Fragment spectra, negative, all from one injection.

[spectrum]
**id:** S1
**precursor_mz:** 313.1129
(172.1105,0.08)
(145.0618,1.00) (C5H9N2O3-)
(135.0314,0.08) (C5H3N4O-)
(128.0316,0.23)
(127.0509,0.23) (C5H7N2O2-)
(113.0738,0.15)
(109.0417,0.31) (C5H5N2O-)
(104.0283,0.08)
(89.0225,0.08)
(84.0417,0.08)
(59.0151,0.08) (C2H3O2-)
Call: Ion formula probably C12H17N4O6-. Retention 6.1 min.

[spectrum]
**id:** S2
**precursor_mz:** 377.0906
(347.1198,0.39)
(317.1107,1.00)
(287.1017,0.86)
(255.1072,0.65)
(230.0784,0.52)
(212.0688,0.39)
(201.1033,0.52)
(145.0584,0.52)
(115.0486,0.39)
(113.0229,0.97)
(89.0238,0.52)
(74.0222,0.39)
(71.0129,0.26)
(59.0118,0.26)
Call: By mass alone: 89.0238 C3H5O3-, 71.0129 C3H3O2-. Retention 6.2 min.

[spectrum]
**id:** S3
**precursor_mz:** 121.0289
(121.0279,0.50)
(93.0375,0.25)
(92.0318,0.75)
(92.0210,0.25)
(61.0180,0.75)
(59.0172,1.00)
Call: Ion formula probably C7H5O2-. Much of the strong signal is not assigned to this ion. Retention 6.1 min.

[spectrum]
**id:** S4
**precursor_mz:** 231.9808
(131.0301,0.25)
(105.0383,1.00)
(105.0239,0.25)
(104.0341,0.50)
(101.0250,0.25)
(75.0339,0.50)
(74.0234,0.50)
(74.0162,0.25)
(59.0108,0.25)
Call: Unknown. The spectrum may be mixed. Retention 6.1 min.

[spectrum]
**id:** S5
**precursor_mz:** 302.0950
(175.0706,0.38)
(145.0651,0.10) (C10H9O-)
(145.0583,0.39)
(131.0461,1.00) (C4H7N2O3-)
(128.0379,0.20)
(113.0319,0.10)
(104.0455,0.05)
(104.0326,0.15)
(101.0644,0.05)
(87.0554,0.25) (C3H7N2O-)
(83.0207,0.05)
(74.0210,0.38)
(62.9907,0.05)
(61.9865,0.05)
Call: Ion formula probably C15H13FN3O3-. Retention 6.1 min.

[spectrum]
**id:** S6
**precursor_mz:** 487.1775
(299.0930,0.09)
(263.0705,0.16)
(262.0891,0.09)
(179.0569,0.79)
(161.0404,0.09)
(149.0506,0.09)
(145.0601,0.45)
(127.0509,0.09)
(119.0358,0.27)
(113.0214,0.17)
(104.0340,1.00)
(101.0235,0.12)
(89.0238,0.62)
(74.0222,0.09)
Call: By mass alone: 104.0340 C3H6NO3-, 89.0238 C3H5O3-. Retention 6.2 min.

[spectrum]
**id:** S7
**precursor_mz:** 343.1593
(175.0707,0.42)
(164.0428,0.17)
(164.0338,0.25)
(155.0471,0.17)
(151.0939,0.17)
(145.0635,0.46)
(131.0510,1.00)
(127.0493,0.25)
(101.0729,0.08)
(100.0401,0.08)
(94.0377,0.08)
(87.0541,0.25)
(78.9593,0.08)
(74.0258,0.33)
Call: By mass alone: 101.0729 C4H9N2O-, 100.0401 C4H6NO2-, 74.0258 C2H4NO2-. The spectrum may be mixed. Retention 6.1 min.

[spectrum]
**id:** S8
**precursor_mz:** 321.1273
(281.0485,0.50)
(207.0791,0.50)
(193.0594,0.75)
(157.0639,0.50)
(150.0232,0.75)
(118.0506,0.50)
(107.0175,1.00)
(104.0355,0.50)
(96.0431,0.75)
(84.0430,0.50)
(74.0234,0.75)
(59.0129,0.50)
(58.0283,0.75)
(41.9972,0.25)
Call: By mass alone: 118.0506 C4H8NO3-, 104.0355 C3H6NO3-, 74.0234 C2H4NO2-, 59.0129 C2H3O2-. Retention 6.2 min.

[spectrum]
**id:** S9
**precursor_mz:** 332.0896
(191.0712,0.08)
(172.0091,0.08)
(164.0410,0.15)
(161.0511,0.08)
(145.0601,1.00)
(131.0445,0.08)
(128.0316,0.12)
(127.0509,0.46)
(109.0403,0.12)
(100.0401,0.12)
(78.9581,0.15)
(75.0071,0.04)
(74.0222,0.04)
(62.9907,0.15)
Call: By mass alone: 109.0403 C5H5N2O-, 100.0401 C4H6NO2-. Retention 6.1 min.

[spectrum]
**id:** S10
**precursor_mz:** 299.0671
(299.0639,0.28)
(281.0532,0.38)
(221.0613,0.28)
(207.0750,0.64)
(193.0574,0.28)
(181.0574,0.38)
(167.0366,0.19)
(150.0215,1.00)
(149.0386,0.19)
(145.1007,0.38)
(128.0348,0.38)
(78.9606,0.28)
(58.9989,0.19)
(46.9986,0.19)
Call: Composition C10H16N2NaO5S-; not identified further. This ion alone may not settle the call. Retention 6.2 min.

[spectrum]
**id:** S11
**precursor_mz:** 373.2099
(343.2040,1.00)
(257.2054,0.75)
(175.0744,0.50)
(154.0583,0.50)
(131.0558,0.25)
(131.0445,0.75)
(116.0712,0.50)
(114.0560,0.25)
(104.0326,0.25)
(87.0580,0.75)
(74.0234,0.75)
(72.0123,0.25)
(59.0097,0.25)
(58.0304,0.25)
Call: By mass alone: 116.0712 C5H10NO2-, 114.0560 C5H8NO2-, 74.0234 C2H4NO2-, 58.0304 C2H4NO-. Retention 6.1 min.

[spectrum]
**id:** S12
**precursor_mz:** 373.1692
(343.1989,0.75)
(257.1964,1.00) (C12H25N4O2-)
(200.1758,0.50) (C10H22N3O-)
(197.0924,0.25) (C9H13N2O3-)
(195.0462,0.25) (C13H7O2-)
(175.0707,0.50)
(164.0374,0.25)
(155.0436,0.25)
(131.0510,0.50) (C9H7O-)
(131.0317,0.25)
(126.0488,0.25)
(116.0727,0.75) (C5H10NO2-)
(74.0198,0.25)
(59.0183,0.50)
Call: Ion formula probably C15H25N4O7-. This ion alone may not settle the call. Retention 6.1 min.

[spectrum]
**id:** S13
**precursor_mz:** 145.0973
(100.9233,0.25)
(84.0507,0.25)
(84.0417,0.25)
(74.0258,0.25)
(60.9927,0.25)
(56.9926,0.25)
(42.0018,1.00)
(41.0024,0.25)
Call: By mass alone: 41.0024 C2HO-. The spectrum may be mixed. Retention 6.1 min.

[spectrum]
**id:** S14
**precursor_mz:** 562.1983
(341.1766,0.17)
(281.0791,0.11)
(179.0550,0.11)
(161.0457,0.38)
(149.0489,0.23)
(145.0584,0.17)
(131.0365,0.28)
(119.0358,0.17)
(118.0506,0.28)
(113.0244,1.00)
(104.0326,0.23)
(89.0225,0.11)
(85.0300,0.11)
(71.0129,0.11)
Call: By mass alone: 118.0506 C4H8NO3-, 113.0244 C5H5O3-, 85.0300 C4H5O2-, 71.0129 C3H3O2-. Retention 6.2 min.

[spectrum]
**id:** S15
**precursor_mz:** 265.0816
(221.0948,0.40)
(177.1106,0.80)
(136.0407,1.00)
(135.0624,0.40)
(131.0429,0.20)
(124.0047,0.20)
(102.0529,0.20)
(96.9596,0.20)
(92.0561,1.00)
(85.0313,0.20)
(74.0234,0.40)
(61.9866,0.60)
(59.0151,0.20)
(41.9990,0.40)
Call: Ion formula probably C12H13N2O5-. Much of the strong signal is not assigned to this ion. Retention 6.1 min.

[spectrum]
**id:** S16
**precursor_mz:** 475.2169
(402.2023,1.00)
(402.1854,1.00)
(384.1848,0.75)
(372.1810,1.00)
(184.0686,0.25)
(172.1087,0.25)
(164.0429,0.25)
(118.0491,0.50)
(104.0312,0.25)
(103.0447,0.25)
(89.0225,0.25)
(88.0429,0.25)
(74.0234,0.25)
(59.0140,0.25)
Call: By mass alone: 74.0234 C2H4NO2-, 59.0140 C2H3O2-. Retention 6.1 min.

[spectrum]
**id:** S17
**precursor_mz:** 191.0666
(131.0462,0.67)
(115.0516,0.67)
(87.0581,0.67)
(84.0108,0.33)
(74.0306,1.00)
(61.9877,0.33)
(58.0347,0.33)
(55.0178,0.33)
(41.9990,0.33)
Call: Ion formula probably C6H11N2O5-. This scan alone may not settle the call. Much of the strong signal is not assigned to this ion. Retention 6.1 min.

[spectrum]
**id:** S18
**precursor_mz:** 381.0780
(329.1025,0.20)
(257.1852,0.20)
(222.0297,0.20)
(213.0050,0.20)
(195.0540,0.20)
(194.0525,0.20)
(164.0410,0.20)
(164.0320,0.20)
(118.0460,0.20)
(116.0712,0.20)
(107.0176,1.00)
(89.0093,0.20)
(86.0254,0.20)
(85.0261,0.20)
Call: By mass alone: 116.0712 C5H10NO2-, 86.0254 C3H4NO2-. Retention 6.1 min.

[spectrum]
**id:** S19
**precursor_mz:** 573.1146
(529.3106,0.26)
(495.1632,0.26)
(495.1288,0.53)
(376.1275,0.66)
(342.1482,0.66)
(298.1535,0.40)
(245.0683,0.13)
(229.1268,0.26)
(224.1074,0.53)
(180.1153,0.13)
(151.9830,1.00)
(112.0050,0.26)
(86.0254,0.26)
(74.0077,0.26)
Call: By mass alone: 112.0050 C4H2NO3-, 86.0254 C3H4NO2-. Retention 6.1 min.

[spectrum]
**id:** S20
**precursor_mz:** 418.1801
(197.0923,1.00) (C9H13N2O3-)
(179.0832,0.08) (C9H11N2O2-)
(160.0665,0.06)
(153.1075,0.06)
(142.0482,0.06)
(119.0312,0.28)
(112.0391,0.06) (C5H6NO2-)
(101.0249,0.34) (C4H5O3-)
(100.0401,0.96) (C4H6NO2-)
(89.0225,0.14)
(83.0130,0.06) (C4H3O2-)
(71.0177,0.06)
(59.0151,0.28) (C2H3O2-)
(54.0362,0.14)
Call: Likely formula C17H29N3O9 ([M-H]-, ion C17H28N3O9-). Retention 6.1 min.
Possible structures for C17H29N3O9 [M-H]- (probability): CC(=O)NC1C(OC(C)C(N)C(=O)N2CCCC2C(=O)O)OC(CO)C(O)C1O (in silico) (11%); CC(=O)NC1C(OC(C)C(NC(=O)C2CCCN2)C(=O)O)OC(CO)C(O)C1O (in silico) (7%); none of these (82%)

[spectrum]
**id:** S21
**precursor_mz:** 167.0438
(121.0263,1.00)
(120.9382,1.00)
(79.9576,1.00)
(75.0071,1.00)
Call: Composition C5H8N2NaO3-; not identified further. This ion alone may not settle the call. Retention 6.1 min.

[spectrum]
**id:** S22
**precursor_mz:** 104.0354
(74.0246,1.00) (C2H4NO2-)
(56.0134,0.20) (C2H2NO-)
(42.0364,0.20)
Call: Likely formula C3H7NO3 ([M-H]-, ion C3H6NO3-). Retention 6.1 min.
Possible structures for C3H7NO3 [M-H]- (probability): SERINE, NC(CO)C(=O)O (15%); none of these (85%)

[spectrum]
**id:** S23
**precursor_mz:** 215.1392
(173.1295,1.00) (C8H17N2O2-)
(74.0270,0.50)
(58.0326,0.25)
Call: Likely formula C10H20N2O3 ([M-H]-, ion C10H19N2O3-). Likely class: Carboxylic acids and derivatives. Retention 6.2 min.
Possible structures for C10H20N2O3 [M-H]- (probability): CC(=O)NCCCCNCCCC(=O)O (in silico) (9%); N2-acetyl,N6,N6-dimethyllysine, CC(=O)NC(CCCCN(C)C)C(=O)O (4%); none of these (87%)

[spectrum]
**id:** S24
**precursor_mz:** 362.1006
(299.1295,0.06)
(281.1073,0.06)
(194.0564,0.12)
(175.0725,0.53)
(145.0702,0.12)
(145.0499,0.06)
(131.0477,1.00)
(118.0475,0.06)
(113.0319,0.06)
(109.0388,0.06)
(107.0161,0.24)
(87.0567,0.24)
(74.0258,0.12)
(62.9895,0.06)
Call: By mass alone: 87.0567 C3H7N2O-, 74.0258 C2H4NO2-. Retention 6.1 min.

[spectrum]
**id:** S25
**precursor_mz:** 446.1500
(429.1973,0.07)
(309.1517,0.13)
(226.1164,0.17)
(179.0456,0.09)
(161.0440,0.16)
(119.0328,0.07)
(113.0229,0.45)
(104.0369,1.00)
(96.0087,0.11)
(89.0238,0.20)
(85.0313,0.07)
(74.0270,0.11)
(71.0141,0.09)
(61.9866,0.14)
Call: By mass alone: 96.0087 C4H2NO2-, 89.0238 C3H5O3-, 71.0141 C3H3O2-. Retention 6.2 min.

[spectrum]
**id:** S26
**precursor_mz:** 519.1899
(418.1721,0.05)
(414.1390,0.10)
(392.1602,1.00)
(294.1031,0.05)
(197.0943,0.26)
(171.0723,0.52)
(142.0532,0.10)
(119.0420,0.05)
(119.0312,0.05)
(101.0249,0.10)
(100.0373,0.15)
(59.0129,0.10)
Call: By mass alone: 101.0249 C4H5O3-, 59.0129 C2H3O2-. Retention 6.1 min.

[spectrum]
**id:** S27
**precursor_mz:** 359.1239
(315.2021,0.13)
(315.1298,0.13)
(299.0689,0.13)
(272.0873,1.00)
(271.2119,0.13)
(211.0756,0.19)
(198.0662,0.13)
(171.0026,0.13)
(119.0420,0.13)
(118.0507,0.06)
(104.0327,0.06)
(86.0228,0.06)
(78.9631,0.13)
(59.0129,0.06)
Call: By mass alone: 118.0507 C4H8NO3-, 59.0129 C2H3O2-. Retention 6.1 min.

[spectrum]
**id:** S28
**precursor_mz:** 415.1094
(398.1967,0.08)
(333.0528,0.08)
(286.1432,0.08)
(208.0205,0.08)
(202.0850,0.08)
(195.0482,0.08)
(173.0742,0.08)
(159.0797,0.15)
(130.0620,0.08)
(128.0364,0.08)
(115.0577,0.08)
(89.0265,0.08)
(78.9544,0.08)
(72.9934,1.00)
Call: By mass alone: 72.9934 C2HO3-. Formula candidates: C19H19N4O5S- 0.09. The spectrum may be mixed. Retention 6.1 min.

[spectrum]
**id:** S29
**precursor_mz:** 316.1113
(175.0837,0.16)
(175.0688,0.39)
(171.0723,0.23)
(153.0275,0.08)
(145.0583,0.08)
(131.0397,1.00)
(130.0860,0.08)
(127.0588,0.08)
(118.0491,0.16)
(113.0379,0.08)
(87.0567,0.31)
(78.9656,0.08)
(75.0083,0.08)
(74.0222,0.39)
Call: By mass alone: 87.0567 C3H7N2O-, 75.0083 C2H3O3-. Retention 6.1 min.

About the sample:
Sample origin: Homo sapiens
MS platform: ABI Sciex 6600 TripleTOF
Study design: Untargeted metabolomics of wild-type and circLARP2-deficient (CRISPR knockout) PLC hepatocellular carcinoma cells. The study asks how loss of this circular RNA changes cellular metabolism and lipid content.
Genotype: wild type
Strain: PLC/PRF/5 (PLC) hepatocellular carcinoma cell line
Material: Cultured cells
Run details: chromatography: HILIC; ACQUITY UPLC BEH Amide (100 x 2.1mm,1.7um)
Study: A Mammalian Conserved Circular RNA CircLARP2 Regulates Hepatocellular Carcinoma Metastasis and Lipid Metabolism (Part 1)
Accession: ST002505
